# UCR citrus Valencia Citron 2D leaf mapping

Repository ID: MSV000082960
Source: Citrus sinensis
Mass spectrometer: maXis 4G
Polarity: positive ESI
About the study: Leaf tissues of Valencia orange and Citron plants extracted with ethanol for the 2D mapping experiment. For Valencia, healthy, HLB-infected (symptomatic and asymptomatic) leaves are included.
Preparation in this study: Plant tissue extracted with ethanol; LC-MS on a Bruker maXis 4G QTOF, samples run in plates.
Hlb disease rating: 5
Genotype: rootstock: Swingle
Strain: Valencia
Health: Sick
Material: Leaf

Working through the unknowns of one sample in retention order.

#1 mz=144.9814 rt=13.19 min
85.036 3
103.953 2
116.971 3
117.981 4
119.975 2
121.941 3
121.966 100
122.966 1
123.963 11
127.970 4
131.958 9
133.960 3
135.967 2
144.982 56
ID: Likely inorganic or metal-containing ion.

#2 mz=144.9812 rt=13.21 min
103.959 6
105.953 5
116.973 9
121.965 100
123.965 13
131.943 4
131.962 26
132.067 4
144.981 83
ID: Likely inorganic or metal-containing ion.

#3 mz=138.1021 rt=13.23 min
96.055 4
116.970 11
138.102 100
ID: Ion formula C7H12N3+; adduct and structure open. This scan alone may not settle the call.

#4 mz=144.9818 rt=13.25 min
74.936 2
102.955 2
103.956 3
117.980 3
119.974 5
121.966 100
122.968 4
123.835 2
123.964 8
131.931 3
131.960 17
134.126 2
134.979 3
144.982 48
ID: Likely inorganic or metal-containing ion.

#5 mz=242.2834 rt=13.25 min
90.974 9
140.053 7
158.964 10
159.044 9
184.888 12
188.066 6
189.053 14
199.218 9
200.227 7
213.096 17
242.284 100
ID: Tentative composition C16H36N+.

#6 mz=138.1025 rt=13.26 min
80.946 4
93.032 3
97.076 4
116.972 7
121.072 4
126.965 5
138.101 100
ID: Ion formula C7H12N3+; adduct and structure open. This scan alone may not settle the call.

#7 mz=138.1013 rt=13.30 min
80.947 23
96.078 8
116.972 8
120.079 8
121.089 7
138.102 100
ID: Ion formula C7H12N3+; adduct and structure open. This scan alone may not settle the call.

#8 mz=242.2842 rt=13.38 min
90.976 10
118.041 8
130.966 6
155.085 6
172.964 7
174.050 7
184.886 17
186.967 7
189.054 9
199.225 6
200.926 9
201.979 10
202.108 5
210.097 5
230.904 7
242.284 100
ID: Tentative composition C16H36N+.
